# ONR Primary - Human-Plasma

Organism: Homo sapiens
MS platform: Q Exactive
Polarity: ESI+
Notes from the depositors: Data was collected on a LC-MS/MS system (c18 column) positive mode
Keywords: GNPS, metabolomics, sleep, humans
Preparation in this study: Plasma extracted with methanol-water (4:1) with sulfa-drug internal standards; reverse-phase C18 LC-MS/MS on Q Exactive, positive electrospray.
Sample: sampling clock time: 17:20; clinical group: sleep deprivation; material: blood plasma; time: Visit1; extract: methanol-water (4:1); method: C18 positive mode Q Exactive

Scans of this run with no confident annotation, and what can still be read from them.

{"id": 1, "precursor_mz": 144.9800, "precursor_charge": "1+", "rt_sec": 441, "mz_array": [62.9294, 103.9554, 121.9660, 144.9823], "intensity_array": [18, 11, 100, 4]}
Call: Likely inorganic or metal-containing ion. This scan alone may not settle the call. Estimated probability 0.78.

{"id": 2, "precursor_mz": 263.2366, "precursor_charge": "1+", "rt_sec": 442, "mz_array": [55.0546, 57.0703, 67.0546, 69.0702, 79.0544, 81.0700, 83.0855, 93.0699, 95.0854, 97.1009, 105.0698, 107.0853, 109.1010, 119.0855, 121.1012, 123.1165, 133.1015, 135.1169, 137.1327, 147.1167, 149.1324, 151.1115, 161.1321, 163.1480, 175.1477, 189.1634, 245.2264, 263.2365], "intensity_array": [7, 16, 28, 28, 8, 54, 17, 15, 51, 15, 8, 16, 41, 17, 23, 18, 26, 16, 6, 26, 21, 7, 15, 19, 16, 8, 54, 100], "annotation": ["C4H7+", "C4H9+", "C5H7+", "C5H9+", "C6H7+", "C6H9+", "C6H11+", "C7H9+", "C7H11+", "C7H13+", "C8H9+", "C8H11+", "C8H13+", "C9H11+", "C9H13+", "C9H15+", "C10H13+", "C10H15+", "C10H17+", "C11H15+", "C11H17+", "C10H15O+", "C12H17+", "C12H19+", "C13H19+", "C14H21+", "C18H29+", "precursor"]}
Call: The ion is C18H31O+. Class: Fatty Acyls. Estimated probability 1.00.

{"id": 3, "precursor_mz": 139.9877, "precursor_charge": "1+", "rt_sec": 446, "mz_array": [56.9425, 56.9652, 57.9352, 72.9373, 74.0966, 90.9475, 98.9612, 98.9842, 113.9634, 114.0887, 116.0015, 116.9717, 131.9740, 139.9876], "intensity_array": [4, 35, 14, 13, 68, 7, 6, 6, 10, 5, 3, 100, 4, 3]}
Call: Likely inorganic or metal-containing ion. Estimated probability 0.80.

{"id": 4, "precursor_mz": 407.3519, "precursor_charge": "1+", "rt_sec": 450, "mz_array": [54.9294, 57.0498, 69.0702, 81.0700, 83.0854, 93.0700, 95.0854, 120.8486, 125.0960, 136.8571, 140.0377, 147.1168, 246.0574, 261.0779, 316.7621, 389.3412, 390.3451], "intensity_array": [6, 5, 15, 25, 8, 7, 13, 7, 7, 6, 7, 9, 6, 6, 6, 100, 7], "annotation": ["", "", "C5H9+", "C6H9+", "C6H11+", "C7H9+", "C7H11+", "", "C8H13O+", "", "", "C11H15+", "", "", "", "C26H45O2+", ""]}
Call: C26H47O3+; most likely C26H46O3 as [M+H]+. No structure assigned. Estimated probability 0.83.
Structure candidates for C26H46O3 [M+H]+, most likely first: 0.37 15-(3,4-dimethyl-5-pentylfuran-2-yl)-pentadecanoic acid, CCCCCc1oc(CCCCCCCCCCCCCCC(=O)O)c(C)c1C | 0.06 15-(5-hexyl-4-methylfuran-2-yl)pentadecanoic acid, CCCCCCc1oc(CCCCCCCCCCCCCCC(=O)O)cc1C | 0.05 5,5-dimethyl-2-octadecanoylcyclohexane-1,3-dione, CCCCCCCCCCCCCCCCCC(=O)C1C(=O)CC(C)(C)CC1=O | 0.04 15-(5-heptylfuran-2-yl)pentadecanoic acid, CCCCCCCc1ccc(CCCCCCCCCCCCCCC(=O)O)o1 | 0.48 none of these

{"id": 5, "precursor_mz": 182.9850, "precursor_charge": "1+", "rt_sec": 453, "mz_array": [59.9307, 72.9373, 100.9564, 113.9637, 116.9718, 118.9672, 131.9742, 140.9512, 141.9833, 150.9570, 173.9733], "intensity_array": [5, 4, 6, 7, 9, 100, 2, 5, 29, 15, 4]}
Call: Likely inorganic or metal-containing ion. Estimated probability 0.80.

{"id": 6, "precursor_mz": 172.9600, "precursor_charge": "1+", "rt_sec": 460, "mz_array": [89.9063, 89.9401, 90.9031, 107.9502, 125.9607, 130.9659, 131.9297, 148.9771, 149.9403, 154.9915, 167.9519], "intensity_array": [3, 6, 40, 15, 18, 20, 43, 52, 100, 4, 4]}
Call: Likely inorganic or metal-containing ion. Estimated probability 0.80.

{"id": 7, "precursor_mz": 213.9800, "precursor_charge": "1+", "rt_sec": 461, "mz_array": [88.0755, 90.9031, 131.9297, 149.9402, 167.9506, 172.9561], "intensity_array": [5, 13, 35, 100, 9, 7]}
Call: Likely inorganic or metal-containing ion. Estimated probability 0.80.

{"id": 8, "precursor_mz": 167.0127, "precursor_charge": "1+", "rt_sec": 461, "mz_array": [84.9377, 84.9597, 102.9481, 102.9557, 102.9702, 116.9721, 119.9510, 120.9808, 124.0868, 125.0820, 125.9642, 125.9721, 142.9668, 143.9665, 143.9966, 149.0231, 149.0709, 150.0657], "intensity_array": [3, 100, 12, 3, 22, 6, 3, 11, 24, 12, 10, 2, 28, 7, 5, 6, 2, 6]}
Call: Likely inorganic or metal-containing ion. Estimated probability 0.80.

{"id": 9, "precursor_mz": 194.1174, "precursor_charge": "1+", "rt_sec": 462, "mz_array": [58.0655, 70.9420, 71.9405, 71.9521, 107.0489, 111.9682, 111.9842, 112.9664, 112.9782, 129.9787, 130.9662, 130.9770, 130.9888, 135.0439, 136.0475, 148.9770, 194.1173], "intensity_array": [21, 4, 1, 10, 3, 18, 3, 7, 2, 9, 5, 5, 4, 67, 4, 9, 100], "annotation": ["C3H8N+", "", "", "", "C7H7O+", "", "", "", "", "", "", "", "", "C8H7O2+", "", "", "precursor"]}
Call: Tentatively (4-carboxyphenyl)methyl-trimethylazanium, C[N+](C)(C)Cc1ccc(C(=O)O)cc1 (C11H16NO2, [M]+). Estimated probability 0.53.
Structure candidates for C11H16NO2 [M]+, most likely first: 0.53 (4-carboxyphenyl)methyl-trimethylazanium, C[N+](C)(C)Cc1ccc(C(=O)O)cc1 | 0.47 none of these

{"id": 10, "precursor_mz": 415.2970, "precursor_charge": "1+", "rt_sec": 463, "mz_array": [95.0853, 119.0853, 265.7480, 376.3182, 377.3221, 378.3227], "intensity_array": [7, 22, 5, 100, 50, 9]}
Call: Fragments with one fitting formula: 119.0853 C9H11+, 95.0853 C7H11+. Formula: undetermined. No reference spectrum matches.

{"id": 11, "precursor_mz": 165.1133, "precursor_charge": "1+", "rt_sec": 463, "mz_array": [59.0610, 79.8736, 81.0701, 83.0605, 83.9299, 97.0929, 103.0517, 107.0603, 109.1012, 113.9638, 115.9640, 124.0868, 125.0701, 125.0821, 133.9745, 142.9667, 148.0868, 165.1137], "intensity_array": [3, 3, 4, 50, 4, 3, 3, 27, 5, 7, 16, 72, 4, 8, 5, 100, 73, 65], "annotation": ["", "", "", "C4H7N2+", "", "", "", "C6H7N2+", "", "", "", "C6H10N3+", "", "C5H9N4+", "", "", "C8H10N3+", "precursor"]}
Call: Tentative composition C8H13N4+. Estimated probability 0.80.

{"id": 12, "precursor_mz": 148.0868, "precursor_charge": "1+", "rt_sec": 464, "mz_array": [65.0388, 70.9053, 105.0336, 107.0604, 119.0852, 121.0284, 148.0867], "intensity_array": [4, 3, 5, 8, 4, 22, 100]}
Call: Tentative composition C8H10N3+.

{"id": 13, "precursor_mz": 329.2472, "precursor_charge": "1+", "rt_sec": 464, "mz_array": [81.0697, 91.0541, 93.0697, 95.0855, 124.0875, 131.0857, 133.1011, 161.1322, 175.1477, 187.1117, 201.1648, 203.0486, 298.8904, 329.2475], "intensity_array": [10, 10, 11, 6, 6, 7, 10, 9, 9, 6, 7, 6, 8, 100], "annotation": ["C6H9+", "C7H7+", "C7H9+", "C7H11+", "", "C10H11+", "C10H13+", "C12H17+", "C13H19+", "C13H15O+", "", "", "", "precursor"]}
Call: Likely the lipid FA 22:5;O (C22H34O3, [M+H-H2O]+). Estimated probability 0.78.

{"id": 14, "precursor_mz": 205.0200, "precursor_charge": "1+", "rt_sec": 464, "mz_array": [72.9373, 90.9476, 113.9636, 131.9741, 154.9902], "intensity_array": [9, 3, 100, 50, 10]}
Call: Likely inorganic or metal-containing ion. Estimated probability 0.80.

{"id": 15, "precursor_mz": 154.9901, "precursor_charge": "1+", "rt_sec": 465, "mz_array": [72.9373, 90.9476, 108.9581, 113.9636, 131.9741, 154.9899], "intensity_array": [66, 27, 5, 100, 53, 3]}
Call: Likely inorganic or metal-containing ion. Estimated probability 0.80.

{"id": 16, "precursor_mz": 269.2259, "precursor_charge": "1+", "rt_sec": 466, "mz_array": [62.9293, 81.0698, 83.0860, 93.0699, 95.0853, 99.1134, 107.0854, 118.0299, 119.0855, 130.0930, 135.1166, 213.1639, 239.1025, 266.0952, 269.2255], "intensity_array": [5, 10, 7, 30, 29, 7, 12, 7, 12, 6, 11, 10, 8, 7, 100], "annotation": ["", "C6H9+", "C6H11+", "C7H9+", "C7H11+", "", "C8H11+", "", "C9H11+", "", "C10H15+", "C16H21+", "", "", "precursor"]}
Call: Tentative composition C20H29+. Estimated probability 0.83.

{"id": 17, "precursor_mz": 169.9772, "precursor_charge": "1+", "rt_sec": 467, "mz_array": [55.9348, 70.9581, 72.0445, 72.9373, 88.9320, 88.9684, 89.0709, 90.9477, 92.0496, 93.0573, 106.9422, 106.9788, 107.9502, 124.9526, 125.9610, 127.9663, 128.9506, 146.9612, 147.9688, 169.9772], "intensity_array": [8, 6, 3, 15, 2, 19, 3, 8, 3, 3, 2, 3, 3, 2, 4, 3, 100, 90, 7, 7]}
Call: Likely inorganic or metal-containing ion. Estimated probability 0.80.

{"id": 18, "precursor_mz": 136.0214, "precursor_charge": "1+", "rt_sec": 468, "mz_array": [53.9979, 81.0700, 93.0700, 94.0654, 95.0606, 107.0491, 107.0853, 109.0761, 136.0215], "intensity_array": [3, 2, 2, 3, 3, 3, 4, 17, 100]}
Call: Likely inorganic or metal-containing ion. This scan alone may not settle the call. Estimated probability 0.78.

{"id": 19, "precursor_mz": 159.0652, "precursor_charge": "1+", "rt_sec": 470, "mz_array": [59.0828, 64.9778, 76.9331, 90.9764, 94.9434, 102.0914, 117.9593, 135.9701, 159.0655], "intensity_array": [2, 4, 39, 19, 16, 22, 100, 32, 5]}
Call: Likely inorganic or metal-containing ion. Estimated probability 0.80.
